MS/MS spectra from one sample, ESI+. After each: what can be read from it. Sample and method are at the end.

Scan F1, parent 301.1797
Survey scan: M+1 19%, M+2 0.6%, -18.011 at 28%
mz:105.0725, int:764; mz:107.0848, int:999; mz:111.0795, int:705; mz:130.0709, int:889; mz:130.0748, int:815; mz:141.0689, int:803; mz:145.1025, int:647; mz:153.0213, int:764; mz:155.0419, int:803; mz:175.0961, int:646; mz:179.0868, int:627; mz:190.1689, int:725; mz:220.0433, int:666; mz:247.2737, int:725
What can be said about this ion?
Best ion formula, uncertain: C19H25O3+. Some main peaks are unassigned, so the spectrum may be mixed. RT 444 s. CE 15.

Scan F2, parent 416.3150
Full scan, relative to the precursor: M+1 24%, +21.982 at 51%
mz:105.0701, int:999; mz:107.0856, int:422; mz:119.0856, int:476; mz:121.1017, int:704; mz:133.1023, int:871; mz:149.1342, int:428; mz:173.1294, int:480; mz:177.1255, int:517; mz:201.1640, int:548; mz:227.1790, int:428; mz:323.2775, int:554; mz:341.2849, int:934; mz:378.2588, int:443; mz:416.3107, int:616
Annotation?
Neutral losses: C2H5NO2 to 341.2849. By mass alone: 133.1023 C10H13+, 121.1017 C9H13+, 119.0856 C9H11+, 107.0856 C8H11+, 105.0701 C8H9+. Formula: undetermined. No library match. RT 451 s. CE 15.

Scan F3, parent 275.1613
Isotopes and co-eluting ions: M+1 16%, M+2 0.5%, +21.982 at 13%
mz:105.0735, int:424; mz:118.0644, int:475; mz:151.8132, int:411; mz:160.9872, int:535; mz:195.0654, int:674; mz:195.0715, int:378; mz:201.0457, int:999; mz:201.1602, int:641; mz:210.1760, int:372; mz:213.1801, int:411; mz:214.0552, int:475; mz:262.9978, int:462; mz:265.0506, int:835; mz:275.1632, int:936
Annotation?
Neutral losses: C2H2O3 to 201.1602. Formula: undetermined. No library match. RT 452 s. CE 15.

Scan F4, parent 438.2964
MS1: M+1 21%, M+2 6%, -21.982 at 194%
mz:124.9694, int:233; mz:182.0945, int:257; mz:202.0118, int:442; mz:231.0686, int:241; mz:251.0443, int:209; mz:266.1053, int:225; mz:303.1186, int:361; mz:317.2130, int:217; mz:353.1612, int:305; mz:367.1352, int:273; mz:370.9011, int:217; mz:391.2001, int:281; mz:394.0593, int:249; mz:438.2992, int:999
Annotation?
The ion is C26H41NNaO3+. This ion alone may not settle the call. Some main peaks are unassigned, so the spectrum may be mixed. RT 453 s. CE 15.

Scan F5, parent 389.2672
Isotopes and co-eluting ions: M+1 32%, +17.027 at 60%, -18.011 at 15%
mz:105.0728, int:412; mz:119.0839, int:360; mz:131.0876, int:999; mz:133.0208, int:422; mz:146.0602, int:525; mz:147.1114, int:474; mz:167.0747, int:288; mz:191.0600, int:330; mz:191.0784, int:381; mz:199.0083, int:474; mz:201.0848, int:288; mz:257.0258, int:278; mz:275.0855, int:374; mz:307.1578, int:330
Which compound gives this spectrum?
Formula: undetermined. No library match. RT 454 s. CE 15.

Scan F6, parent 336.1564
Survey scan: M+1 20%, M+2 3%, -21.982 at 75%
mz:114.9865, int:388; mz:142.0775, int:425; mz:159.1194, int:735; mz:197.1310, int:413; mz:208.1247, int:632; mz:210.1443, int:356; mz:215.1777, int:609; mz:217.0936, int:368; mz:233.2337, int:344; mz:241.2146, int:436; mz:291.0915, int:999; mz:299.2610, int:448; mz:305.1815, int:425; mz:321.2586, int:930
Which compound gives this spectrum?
Best ion formula, uncertain: C19H23NNaO3+. This ion alone may not settle the call. Some main peaks are unassigned, so the spectrum may be mixed. RT 456 s. CE 15.

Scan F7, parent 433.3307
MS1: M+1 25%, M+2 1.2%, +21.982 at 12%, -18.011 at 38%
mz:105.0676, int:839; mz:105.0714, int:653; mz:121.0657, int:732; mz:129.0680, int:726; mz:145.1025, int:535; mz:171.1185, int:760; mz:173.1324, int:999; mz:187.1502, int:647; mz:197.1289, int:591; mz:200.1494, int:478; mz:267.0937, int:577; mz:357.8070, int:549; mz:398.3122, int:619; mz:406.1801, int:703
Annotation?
Best ion formula, uncertain: C27H45O4+. Some main peaks are unassigned, so the spectrum may be mixed. RT 456 s. CE 15.

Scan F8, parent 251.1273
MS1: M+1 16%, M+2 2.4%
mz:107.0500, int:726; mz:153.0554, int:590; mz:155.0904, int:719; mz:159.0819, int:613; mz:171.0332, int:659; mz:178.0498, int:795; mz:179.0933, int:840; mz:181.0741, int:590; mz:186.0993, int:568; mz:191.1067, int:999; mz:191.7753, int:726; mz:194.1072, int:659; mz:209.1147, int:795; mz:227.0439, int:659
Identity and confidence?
Best ion formula, uncertain: C14H19O4+. Some main peaks are unassigned, so the spectrum may be mixed. RT 459 s. CE 15.

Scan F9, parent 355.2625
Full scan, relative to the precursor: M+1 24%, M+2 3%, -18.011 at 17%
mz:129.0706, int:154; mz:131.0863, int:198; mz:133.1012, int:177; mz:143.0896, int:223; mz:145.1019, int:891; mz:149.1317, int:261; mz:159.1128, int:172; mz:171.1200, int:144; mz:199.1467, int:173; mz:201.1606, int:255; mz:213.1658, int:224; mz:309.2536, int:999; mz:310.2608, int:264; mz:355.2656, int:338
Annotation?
The ion is C24H35O2+. RT 464 s. CE 15.

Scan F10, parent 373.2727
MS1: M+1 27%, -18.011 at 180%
mz:117.0746, int:86; mz:135.1177, int:65, ann:C10H15+; mz:160.0538, int:91; mz:171.1211, int:70; mz:175.0774, int:63; mz:189.1286, int:73, ann:C13H17O+; mz:198.1376, int:99; mz:199.1464, int:73; mz:227.1823, int:66; mz:241.1964, int:75, ann:C18H25+; mz:247.1503, int:61; mz:255.2307, int:999, ann:C16H31O2+; mz:288.1527, int:68; mz:299.1891, int:87
What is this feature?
Best ion formula, uncertain: C24H37O3+. Estimated probability 0.78. RT 464 s. CE 15.

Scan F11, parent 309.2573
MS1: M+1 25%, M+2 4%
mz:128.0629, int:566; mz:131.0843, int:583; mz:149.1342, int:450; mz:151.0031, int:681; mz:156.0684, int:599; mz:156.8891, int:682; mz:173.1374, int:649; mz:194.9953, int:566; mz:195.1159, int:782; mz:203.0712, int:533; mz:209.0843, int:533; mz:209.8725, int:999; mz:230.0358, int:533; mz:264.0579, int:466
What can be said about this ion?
Formula: undetermined. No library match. RT 465 s. CE 15.

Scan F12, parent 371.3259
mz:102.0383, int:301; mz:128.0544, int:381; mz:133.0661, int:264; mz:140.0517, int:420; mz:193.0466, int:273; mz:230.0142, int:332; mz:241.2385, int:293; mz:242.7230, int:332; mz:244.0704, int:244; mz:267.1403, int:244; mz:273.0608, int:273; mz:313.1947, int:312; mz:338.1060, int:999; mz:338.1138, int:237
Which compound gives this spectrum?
Best ion formula, uncertain: C21H43N2O3+. This scan alone may not settle the call. Some main peaks are unassigned, so the spectrum may be mixed. The spectrum may be mixed. RT 479 s. CE 15.

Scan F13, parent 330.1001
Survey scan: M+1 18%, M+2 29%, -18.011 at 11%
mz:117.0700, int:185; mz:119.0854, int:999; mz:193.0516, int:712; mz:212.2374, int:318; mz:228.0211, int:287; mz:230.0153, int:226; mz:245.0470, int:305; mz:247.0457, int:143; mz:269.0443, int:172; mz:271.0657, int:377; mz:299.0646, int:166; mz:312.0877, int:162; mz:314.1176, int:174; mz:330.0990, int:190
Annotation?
Ranked ion formulas (unconfirmed): C17H17ClN3O2+ 0.81. The first would be C17H16ClN3O2 as [M+H]+. Under C17H17ClN3O2+: assigned ions: 312.0877 C17H15ClN3O+, 271.0657 C15H12ClN2O+, 245.0470 C13H10ClN2O+, 228.0211 C13H7ClNO+, 193.0516 C10H10ClN2+, 119.0854 C9H11+, 117.0700 C9H9+. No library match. RT 481 s. CE 15.

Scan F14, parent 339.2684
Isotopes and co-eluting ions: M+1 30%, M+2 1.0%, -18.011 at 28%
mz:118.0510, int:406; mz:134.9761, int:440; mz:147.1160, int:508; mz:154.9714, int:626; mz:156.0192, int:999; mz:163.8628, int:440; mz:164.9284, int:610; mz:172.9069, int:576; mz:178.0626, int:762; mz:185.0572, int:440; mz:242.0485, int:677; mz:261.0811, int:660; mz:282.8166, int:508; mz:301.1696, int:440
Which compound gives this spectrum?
Best ion formula, uncertain: C24H35O+. This ion alone may not settle the call. Some main peaks are unassigned, so the spectrum may be mixed. RT 486 s. CE 15.

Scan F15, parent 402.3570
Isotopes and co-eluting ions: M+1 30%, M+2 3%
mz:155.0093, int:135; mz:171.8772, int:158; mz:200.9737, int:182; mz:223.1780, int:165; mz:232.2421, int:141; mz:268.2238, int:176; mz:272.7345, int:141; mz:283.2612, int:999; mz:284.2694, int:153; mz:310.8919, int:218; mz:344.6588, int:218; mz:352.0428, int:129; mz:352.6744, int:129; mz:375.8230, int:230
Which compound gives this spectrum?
The ion is C23H48NO4+. This scan alone may not settle the call. Some main peaks are unassigned, so the spectrum may be mixed. RT 489 s. CE 15.

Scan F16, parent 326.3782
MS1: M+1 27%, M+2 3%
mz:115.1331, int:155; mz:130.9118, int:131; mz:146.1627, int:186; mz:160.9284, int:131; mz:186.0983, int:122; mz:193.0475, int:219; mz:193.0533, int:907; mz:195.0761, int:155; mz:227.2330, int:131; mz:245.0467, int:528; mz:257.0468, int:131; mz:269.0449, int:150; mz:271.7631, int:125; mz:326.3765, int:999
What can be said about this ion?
Best ion formula, uncertain: C22H48N+. This scan alone may not settle the call. Some main peaks are unassigned, so the spectrum may be mixed. RT 496 s. CE 15.

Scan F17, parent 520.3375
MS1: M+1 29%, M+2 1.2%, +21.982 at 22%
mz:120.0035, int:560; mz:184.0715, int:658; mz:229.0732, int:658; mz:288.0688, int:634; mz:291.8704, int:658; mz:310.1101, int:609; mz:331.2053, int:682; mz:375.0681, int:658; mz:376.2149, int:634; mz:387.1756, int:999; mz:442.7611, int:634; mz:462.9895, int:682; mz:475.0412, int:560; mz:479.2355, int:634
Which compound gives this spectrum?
The ion is C26H51NO7P+. This scan alone may not settle the call. Some main peaks are unassigned, so the spectrum may be mixed. RT 498 s. CE 15.

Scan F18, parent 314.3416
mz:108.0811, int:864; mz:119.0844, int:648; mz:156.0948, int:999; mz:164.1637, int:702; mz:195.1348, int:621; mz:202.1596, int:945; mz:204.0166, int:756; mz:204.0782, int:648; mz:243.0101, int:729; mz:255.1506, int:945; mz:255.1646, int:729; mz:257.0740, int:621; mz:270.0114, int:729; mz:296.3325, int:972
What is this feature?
Best ion formula, uncertain: C20H44NO+. Some main peaks are unassigned, so the spectrum may be mixed. The spectrum may be mixed. RT 502 s. CE 15.

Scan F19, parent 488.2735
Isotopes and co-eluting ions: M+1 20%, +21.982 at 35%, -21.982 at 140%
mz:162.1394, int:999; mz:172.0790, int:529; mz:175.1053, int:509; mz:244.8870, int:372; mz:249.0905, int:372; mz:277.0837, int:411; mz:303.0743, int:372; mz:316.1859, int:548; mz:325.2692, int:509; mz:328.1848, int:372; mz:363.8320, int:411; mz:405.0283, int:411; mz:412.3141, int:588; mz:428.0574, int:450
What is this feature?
Best ion formula, uncertain: C22H44NNaO7P+. This scan alone may not settle the call. Some main peaks are unassigned, so the spectrum may be mixed. RT 506 s. CE 15.

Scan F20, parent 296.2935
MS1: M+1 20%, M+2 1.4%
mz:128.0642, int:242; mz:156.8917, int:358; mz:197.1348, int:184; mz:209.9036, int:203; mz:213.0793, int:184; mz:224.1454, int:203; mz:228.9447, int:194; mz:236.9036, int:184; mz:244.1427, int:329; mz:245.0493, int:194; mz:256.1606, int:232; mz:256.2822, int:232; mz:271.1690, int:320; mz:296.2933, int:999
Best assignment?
Best ion formula, uncertain: C19H38NO+. May be an in-source fragment. Some main peaks are unassigned, so the spectrum may be mixed. RT 509 s. CE 15.

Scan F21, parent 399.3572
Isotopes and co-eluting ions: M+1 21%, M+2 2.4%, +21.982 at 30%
mz:111.9923, int:36; mz:226.1203, int:32; mz:285.1310, int:35; mz:285.8458, int:39; mz:296.2940, int:999, ann:C19H38NO+; mz:297.2921, int:129, ann:C18H37N2O+; mz:297.2984, int:154; mz:298.3048, int:35; mz:311.2939, int:226, ann:C20H39O2+ (loss of C3H8N2O); mz:346.0549, int:32
Which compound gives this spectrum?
Best ion formula, uncertain: C23H47N2O3+. Likely class: Carboxylic acids and derivatives. Estimated probability 0.76. RT 509 s. CE 15.
Structure candidates for C23H46N2O3 [M+H]+, most likely first: pendecamaine, CCCCCCCCCCCCCCCC(=O)NCCC[N+](C)(C)CC(=O)[O-]: 0.49; something else: 0.51

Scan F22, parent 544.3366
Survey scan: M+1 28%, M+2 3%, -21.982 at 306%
mz:104.1073, int:347, ann:C5H14NO+; mz:146.9817, int:105, ann:C2H5NaO4P+; mz:258.0435, int:68; mz:319.0955, int:86; mz:322.8761, int:96; mz:351.1569, int:103; mz:374.7613, int:78; mz:409.2662, int:47; mz:423.2305, int:63; mz:445.4075, int:47; mz:485.2617, int:999, ann:C23H43NaO7P+ (loss of C3H9N); mz:486.2654, int:521; mz:487.2622, int:77; mz:544.3375, int:331, ann:C26H52NNaO7P+ precursor
What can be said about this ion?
Tentatively the lipid LPC 18:1 (C26H52NO7P, [M+Na]+). Estimated probability 0.58. RT 526 s. CE 15.

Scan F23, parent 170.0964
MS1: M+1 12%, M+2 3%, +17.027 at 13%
mz:116.0621, int:878; mz:128.0616, int:666; mz:130.0653, int:871, ann:C9H8N+ (loss of C3H4); mz:144.0788, int:999; mz:151.0555, int:424; mz:158.0966, int:666; mz:167.0704, int:424; mz:168.0814, int:454
What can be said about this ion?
Best ion formula, uncertain: C12H12N+. Estimated probability 0.85. RT 535 s. CE 15.

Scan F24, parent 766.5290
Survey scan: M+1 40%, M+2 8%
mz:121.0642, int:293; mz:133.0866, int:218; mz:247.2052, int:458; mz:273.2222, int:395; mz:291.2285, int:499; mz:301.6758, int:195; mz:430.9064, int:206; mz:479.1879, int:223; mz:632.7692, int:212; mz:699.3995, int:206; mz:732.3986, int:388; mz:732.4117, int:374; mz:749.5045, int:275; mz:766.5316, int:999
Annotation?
Best ion formula, uncertain: C39H76NO13+. This spectrum alone may not be enough to confirm it. Some main peaks are unassigned, so the spectrum may be mixed. RT 538 s. CE 15.

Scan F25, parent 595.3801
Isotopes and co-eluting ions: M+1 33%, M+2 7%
mz:101.0725, int:5; mz:156.0745, int:6; mz:179.9553, int:7; mz:243.1199, int:7, ann:C10H20NaO5+; mz:259.1122, int:7, ann:C19H15O+; mz:282.0293, int:5; mz:303.1435, int:7; mz:324.6563, int:6; mz:331.1735, int:7; mz:469.2394, int:6, ann:C22H38NaO9+; mz:471.7926, int:6; mz:509.2718, int:48, ann:C25H42NaO9+ (loss of C6H14); mz:510.2751, int:18; mz:595.3801, int:999, ann:C31H56NaO9+ precursor
Best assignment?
Best ion formula, uncertain: C31H56NaO9+. Estimated probability 0.52. RT 540 s. CE 15.
Structure candidates for C31H56O9 [M+Na]+, most likely first: CCCCCCC(C)(C)c1ccc(OCCOCCOCCOCCOCCOCCOCCOCCO)cc1: 0.06; COCCOCCOCCOCCOCCOCCOCCOCCOc1ccc(C(C)(C)CC(C)(C)C)cc1 (in silico): 0.04; something else: 0.90

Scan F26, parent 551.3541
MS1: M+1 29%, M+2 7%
mz:111.0440, int:6, ann:C6H7O2+; mz:199.0947, int:9, ann:C8H16NaO4+; mz:215.0892, int:8, ann:C8H16NaO5+; mz:287.1447, int:17; mz:303.1412, int:6, ann:C12H24NaO7+; mz:465.2456, int:46, ann:C23H38NaO8+ (loss of C6H14); mz:477.1461, int:6; mz:551.3541, int:999, ann:C29H52NaO8+ precursor
What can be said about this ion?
Ion C29H52NaO8+, likely [M+Na]+ of C29H52O8; structure open. Likely class: Benzene and substituted derivatives. This scan alone may not settle the call. Estimated probability 0.91. RT 541 s. CE 15.
Structure candidates for C29H52O8 [M+Na]+, most likely first: CCCCCCC(C)(C)c1ccc(OCCOCCOCCOCCOCCOCCOCCO)cc1: 0.30; CCC(C)(C)CC(C)(C)c1ccc(OCCOCCOCCOCCOCCOCCOCCO)cc1 (in silico): 0.05; something else: 0.65

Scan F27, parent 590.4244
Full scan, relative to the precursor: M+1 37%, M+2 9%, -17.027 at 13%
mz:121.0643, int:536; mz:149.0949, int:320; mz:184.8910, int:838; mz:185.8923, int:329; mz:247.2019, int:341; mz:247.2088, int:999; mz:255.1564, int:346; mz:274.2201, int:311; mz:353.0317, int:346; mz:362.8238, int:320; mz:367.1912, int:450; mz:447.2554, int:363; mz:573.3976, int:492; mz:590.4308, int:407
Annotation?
Best ion formula, uncertain: C31H60NO9+. This scan alone may not settle the call. Some main peaks are unassigned, so the spectrum may be mixed. RT 541 s. CE 15.

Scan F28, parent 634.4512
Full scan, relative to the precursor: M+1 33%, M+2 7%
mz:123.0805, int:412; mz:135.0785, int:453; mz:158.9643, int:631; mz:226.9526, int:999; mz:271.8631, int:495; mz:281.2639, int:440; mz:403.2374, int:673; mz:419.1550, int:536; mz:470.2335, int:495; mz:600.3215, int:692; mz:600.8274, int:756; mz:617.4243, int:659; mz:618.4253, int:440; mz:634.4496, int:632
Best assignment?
Best ion formula, uncertain: C33H64NO10+. This scan alone may not settle the call. Some main peaks are unassigned, so the spectrum may be mixed. RT 543 s. CE 15.

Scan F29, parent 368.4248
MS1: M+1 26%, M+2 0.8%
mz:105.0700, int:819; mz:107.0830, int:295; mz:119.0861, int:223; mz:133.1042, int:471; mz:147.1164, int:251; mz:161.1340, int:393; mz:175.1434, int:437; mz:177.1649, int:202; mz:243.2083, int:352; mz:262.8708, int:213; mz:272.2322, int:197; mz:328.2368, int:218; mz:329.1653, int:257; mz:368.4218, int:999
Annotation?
By mass alone: 119.0861 C9H11+, 105.0700 C8H9+. Formula: undetermined. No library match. RT 544 s. CE 15.

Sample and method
Instrument: Waters SYNAPT G2-S
